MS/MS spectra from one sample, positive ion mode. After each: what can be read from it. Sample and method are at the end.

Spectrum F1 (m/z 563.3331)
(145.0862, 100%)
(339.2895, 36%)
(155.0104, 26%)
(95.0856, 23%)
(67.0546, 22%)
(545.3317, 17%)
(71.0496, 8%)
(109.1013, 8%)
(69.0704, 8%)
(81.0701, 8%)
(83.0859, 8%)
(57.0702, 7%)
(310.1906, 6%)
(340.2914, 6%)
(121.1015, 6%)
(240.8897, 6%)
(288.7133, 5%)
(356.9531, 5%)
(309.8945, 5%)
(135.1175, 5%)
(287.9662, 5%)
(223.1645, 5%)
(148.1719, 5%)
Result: Ion formula probably C28H52O9P+. RT = 481 s.
Assigned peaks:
  339.2895 C21H39O3+
  155.0104 C3H8O5P+
  145.0862 C7H13O3+
  135.1175 C10H15+
  121.1015 C9H13+
  109.1013 C8H13+
  95.0856 C7H11+
  83.0859 C6H11+
  81.0701 C6H9+
  71.0496 C4H7O+
  69.0704 C5H9+
  67.0546 C5H7+
  57.0702 C4H9+

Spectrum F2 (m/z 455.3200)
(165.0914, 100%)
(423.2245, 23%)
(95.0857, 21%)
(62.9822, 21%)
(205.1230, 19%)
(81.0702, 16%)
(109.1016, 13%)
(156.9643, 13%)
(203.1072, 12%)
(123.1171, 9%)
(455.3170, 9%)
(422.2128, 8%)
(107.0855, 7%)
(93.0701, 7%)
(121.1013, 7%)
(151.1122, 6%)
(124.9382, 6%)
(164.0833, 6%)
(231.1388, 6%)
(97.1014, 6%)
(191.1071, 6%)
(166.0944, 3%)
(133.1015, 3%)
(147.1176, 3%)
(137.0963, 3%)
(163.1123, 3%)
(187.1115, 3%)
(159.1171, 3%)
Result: Low-mass fragments fit 151.1122 C10H15O+, 123.1171 C9H15+, 121.1013 C9H13+, 109.1016 C8H13+, 107.0855 C8H11+, 97.1014 C7H13+, 95.0857 C7H11+, 93.0701 C7H9+, 81.0702 C6H9+. RT = 474 s

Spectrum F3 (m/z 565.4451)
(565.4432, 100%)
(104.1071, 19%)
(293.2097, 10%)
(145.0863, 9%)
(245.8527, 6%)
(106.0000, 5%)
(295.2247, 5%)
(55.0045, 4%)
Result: Ion formula probably C32H62NaO6+. This scan alone may not settle the call. RT = 477 s

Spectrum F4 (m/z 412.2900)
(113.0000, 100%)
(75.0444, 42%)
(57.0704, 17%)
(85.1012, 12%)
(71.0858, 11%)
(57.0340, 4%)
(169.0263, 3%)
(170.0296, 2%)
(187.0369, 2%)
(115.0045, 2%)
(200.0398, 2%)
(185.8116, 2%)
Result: Low-mass fragments fit 85.1012 C6H13+, 75.0444 C3H7O2+, 71.0858 C5H11+, 57.0704 C4H9+. RT = 482 s

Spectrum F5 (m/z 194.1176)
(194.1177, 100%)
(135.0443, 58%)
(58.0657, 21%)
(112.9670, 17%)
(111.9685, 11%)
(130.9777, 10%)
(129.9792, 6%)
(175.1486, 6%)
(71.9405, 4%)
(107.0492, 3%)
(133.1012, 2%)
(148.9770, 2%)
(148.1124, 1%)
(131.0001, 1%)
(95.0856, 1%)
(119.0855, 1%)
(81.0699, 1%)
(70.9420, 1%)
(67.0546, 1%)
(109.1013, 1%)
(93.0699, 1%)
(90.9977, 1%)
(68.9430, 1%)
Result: C11H16NO2+; most likely C11H16NO2 as [M]+. No structure assigned. RT = 481 s.
Structure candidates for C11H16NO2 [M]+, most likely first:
  (4-carboxyphenyl)methyl-trimethylazanium, C[N+](C)(C)Cc1ccc(C(=O)O)cc1 (0.50)
  not listed (0.50)
Assigned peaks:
  194.1177 precursor
  135.0443 C8H7O2+ loss of C3H9N
  107.0492 C7H7O+ loss of C4H9NO
  58.0657 C3H8N+

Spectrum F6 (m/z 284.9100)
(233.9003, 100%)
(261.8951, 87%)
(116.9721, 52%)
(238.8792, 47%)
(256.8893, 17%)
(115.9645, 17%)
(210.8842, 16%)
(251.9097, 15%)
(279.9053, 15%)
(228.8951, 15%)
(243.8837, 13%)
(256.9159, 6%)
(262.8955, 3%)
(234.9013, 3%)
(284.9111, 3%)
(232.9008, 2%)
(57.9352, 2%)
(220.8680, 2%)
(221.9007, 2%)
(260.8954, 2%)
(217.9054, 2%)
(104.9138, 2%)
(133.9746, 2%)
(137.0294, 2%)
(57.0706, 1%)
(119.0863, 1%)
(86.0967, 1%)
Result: Likely inorganic or metal-containing ion. RT = 480 s

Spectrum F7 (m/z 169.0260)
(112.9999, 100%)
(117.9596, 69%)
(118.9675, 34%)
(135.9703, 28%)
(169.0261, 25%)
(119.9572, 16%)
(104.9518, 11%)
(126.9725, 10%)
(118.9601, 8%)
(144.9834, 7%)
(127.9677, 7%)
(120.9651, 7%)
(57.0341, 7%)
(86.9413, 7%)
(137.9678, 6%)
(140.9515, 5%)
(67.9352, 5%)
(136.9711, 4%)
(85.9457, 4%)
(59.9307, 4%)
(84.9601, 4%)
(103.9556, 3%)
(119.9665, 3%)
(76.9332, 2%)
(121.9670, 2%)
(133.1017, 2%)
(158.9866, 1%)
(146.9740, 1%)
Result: The ion is C4H10O5P+. This scan alone may not settle the call. Much of the strong signal is not assigned to this ion. RT = 484 s

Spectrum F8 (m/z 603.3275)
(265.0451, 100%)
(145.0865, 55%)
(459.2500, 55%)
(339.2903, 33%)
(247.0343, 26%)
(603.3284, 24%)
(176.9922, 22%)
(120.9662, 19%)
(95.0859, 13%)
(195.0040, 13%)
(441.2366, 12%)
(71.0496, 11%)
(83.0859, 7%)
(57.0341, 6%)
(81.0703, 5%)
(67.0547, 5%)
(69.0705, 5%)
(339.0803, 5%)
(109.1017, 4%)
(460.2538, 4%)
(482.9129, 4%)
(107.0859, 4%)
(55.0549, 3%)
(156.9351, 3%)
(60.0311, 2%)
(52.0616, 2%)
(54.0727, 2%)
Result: Ion formula probably C28H53NaO10P+. RT = 475 s.
Assigned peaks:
  603.3284 precursor
  339.2903 C21H39O3+
  265.0451 C7H15NaO7P+
  247.0343 C7H13NaO6P+
  195.0040 C3H9NaO6P+
  176.9922 C3H7NaO5P+
  145.0865 C7H13O3+
  109.1017 C8H13+
  95.0859 C7H11+
  83.0859 C6H11+
  81.0703 C6H9+
  71.0496 C4H7O+
  69.0705 C5H9+
  67.0547 C5H7+
  57.0341 C3H5O+

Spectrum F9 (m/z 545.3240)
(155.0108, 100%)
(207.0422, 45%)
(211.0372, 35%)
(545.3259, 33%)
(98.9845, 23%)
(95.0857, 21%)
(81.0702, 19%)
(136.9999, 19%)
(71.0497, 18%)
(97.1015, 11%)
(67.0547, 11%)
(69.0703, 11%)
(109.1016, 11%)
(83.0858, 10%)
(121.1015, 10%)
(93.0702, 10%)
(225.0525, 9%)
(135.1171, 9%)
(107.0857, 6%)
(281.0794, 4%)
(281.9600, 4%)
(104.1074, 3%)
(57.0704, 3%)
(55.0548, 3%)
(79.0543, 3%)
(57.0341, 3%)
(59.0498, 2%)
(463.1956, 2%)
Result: Tentative formulas, best first: C28H50O8P+, score 0.42. Low-mass fragments fit 135.1171 C10H15+, 121.1015 C9H13+, 109.1016 C8H13+, 107.0857 C8H11+, 97.1015 C7H13+, 95.0857 C7H11+, 93.0702 C7H9+, 83.0858 C6H11+, 81.0702 C6H9+, 71.0497 C4H7O+, 69.0703 C5H9+, 67.0547 C5H7+. RT = 475 s

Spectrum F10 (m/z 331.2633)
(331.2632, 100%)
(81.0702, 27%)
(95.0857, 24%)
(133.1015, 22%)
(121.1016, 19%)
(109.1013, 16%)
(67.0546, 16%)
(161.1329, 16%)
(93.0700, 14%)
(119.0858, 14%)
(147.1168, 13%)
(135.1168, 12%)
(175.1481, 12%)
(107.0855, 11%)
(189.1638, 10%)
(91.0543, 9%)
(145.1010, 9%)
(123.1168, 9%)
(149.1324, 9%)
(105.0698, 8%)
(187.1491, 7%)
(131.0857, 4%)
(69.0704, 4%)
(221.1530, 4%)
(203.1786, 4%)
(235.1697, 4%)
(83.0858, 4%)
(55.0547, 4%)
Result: Tentatively the lipid FA 22:4;O (C22H36O3, [M+H-H2O]+). RT = 478 s.
Assigned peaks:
  331.2632 precursor
  235.1697 C15H23O2+ loss of C7H12
  189.1638 C14H21+
  187.1491 C14H19+
  175.1481 C13H19+
  161.1329 C12H17+
  149.1324 C11H17+
  147.1168 C11H15+
  145.1010 C11H13+
  135.1168 C10H15+
  133.1015 C10H13+
  131.0857 C10H11+
  123.1168 C9H15+
  121.1016 C9H13+
  119.0858 C9H11+
  109.1013 C8H13+
  107.0855 C8H11+
  105.0698 C8H9+
  95.0857 C7H11+
  93.0700 C7H9+
  91.0543 C7H7+
  83.0858 C6H11+
  81.0702 C6H9+
  69.0704 C5H9+
  67.0546 C5H7+
  55.0547 C4H7+

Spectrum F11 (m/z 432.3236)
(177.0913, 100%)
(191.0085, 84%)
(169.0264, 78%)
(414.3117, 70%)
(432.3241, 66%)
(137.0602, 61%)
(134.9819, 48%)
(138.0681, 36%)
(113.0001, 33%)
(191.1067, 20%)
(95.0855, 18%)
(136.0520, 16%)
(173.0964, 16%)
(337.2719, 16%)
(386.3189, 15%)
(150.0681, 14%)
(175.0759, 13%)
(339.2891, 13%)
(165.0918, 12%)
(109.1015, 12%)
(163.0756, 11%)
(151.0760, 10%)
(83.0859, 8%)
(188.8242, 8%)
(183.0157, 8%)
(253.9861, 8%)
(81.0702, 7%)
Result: Precursor loses CH2O2 to 386.3189. Low-mass fragments fit 165.0918 C10H13O2+, 151.0760 C9H11O2+, 137.0602 C8H9O2+, 109.1015 C8H13+, 95.0855 C7H11+, 83.0859 C6H11+, 81.0702 C6H9+. RT = 479 s

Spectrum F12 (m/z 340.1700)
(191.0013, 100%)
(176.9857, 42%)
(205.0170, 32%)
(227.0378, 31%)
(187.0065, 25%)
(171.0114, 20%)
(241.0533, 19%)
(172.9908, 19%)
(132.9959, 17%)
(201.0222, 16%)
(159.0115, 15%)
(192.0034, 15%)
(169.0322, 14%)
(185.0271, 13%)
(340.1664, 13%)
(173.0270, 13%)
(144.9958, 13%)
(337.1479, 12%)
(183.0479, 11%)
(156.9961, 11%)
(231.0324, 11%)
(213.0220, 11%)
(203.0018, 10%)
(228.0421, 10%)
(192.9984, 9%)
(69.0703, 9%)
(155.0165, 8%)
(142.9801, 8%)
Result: Low-mass fragments fit 69.0703 C5H9+. RT = 474 s

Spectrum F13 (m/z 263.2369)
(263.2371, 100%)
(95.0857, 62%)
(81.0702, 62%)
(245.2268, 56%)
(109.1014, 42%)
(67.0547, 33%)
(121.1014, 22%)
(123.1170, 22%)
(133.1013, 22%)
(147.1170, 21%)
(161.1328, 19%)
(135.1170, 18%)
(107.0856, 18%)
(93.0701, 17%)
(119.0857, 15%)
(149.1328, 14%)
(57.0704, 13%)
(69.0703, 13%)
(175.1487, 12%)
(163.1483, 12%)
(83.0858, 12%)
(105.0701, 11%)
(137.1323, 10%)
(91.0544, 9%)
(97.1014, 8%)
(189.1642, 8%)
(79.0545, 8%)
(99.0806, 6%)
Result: The ion is C18H31O+. Likely class: Fatty Acyls. RT = 480 s.
Assigned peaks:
  263.2371 precursor
  245.2268 C18H29+ loss of H2O
  189.1642 C14H21+ loss of C4H10O
  175.1487 C13H19+ loss of C5H12O
  163.1483 C12H19+
  161.1328 C12H17+
  149.1328 C11H17+
  147.1170 C11H15+
  137.1323 C10H17+
  135.1170 C10H15+
  133.1013 C10H13+
  123.1170 C9H15+
  121.1014 C9H13+
  119.0857 C9H11+
  109.1014 C8H13+
  107.0856 C8H11+
  105.0701 C8H9+
  99.0806 C6H11O+
  97.1014 C7H13+
  95.0857 C7H11+
  93.0701 C7H9+
  91.0544 C7H7+
  83.0858 C6H11+
  81.0702 C6H9+
  79.0545 C6H7+
  69.0703 C5H9+
  67.0547 C5H7+
  57.0704 C4H9+

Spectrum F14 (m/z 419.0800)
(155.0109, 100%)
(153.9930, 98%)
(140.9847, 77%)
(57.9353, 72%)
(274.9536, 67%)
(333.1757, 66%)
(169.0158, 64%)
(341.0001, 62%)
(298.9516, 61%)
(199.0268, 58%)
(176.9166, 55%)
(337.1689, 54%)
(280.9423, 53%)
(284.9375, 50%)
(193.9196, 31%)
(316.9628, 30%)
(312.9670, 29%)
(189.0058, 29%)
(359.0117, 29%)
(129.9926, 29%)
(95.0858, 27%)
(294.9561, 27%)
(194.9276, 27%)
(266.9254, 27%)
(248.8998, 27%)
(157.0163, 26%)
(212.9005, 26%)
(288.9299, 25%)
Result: Likely inorganic or metal-containing ion. RT = 474 s

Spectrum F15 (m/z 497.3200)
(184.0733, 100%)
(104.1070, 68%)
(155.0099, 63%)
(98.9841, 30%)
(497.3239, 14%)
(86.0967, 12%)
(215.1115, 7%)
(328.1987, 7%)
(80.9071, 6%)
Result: Low-mass fragments fit 104.1070 C5H14NO+, 86.0967 C5H12N+. Possible markers: 104.1070 (choline). RT = 485 s

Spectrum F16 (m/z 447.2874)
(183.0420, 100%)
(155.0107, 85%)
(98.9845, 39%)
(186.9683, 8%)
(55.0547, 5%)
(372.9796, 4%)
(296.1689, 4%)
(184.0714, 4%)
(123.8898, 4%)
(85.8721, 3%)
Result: Ion formula probably C23H44O6P+. Another ion of the same compound would help confirm this. RT = 481 s.
Assigned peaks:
  183.0420 C5H12O5P+
  155.0107 C3H8O5P+
  98.9845 H4O4P+
  55.0547 C4H7+

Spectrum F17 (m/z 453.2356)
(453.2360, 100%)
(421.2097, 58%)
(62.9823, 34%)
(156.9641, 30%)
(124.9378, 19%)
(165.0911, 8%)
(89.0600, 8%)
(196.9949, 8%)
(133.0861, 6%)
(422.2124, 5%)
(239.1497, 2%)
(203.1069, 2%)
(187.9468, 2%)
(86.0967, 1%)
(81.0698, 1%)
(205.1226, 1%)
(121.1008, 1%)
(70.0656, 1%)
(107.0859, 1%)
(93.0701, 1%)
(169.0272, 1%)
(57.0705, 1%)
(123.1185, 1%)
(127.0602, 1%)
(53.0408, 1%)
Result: Precursor loses CH4O to 421.2097. Low-mass fragments fit 133.0861 C6H13O3+, 89.0600 C4H9O2+. RT = 474 s

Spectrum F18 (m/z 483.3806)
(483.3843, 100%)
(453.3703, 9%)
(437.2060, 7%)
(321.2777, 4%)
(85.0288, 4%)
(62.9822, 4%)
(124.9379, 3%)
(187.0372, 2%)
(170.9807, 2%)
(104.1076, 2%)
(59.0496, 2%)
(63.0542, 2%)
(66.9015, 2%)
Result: Ion formula probably C30H52NaO3+. This scan alone may not settle the call. RT = 475 s.
Assigned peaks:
  483.3843 precursor
  453.3703 C29H50NaO2+ loss of CH2O
  321.2777 C19H38NaO2+
  187.0372 C9H8NaO3+
  85.0288 C4H5O2+
  59.0496 C3H7O+

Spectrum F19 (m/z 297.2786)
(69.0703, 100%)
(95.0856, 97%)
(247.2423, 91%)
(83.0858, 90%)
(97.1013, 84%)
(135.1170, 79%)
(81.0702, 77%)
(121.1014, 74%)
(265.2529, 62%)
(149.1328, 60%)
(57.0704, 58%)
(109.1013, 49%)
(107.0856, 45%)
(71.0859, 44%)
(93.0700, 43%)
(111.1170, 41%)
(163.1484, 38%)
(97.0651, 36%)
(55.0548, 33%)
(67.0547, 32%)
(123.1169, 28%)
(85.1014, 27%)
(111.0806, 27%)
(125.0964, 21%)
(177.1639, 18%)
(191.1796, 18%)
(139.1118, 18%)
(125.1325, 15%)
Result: Tentatively the lipid FA 18:1 methyl ester (C19H36O2, [M+H]+). RT = 477 s.
Assigned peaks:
  265.2529 C18H33O+ loss of CH4O
  247.2423 C18H31+ loss of CH6O2
  163.1484 C12H19+
  149.1328 C11H17+
  139.1118 C9H15O+
  135.1170 C10H15+
  125.1325 C9H17+
  125.0964 C8H13O+
  123.1169 C9H15+
  121.1014 C9H13+
  111.1170 C8H15+
  111.0806 C7H11O+
  109.1013 C8H13+
  107.0856 C8H11+
  97.1013 C7H13+
  97.0651 C6H9O+
  95.0856 C7H11+
  93.0700 C7H9+
  85.1014 C6H13+
  83.0858 C6H11+
  81.0702 C6H9+
  71.0859 C5H11+
  69.0703 C5H9+
  67.0547 C5H7+
  57.0704 C4H9+
  55.0548 C4H7+

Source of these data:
Organism or sample type: Mus musculus
Instrument: Q Exactive
Material: caecum
Method: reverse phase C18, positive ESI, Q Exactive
Extract: methanol-water (1:1)
Data set: ABX 3D Mouse Plates 1-16
Tags: 3DMouse
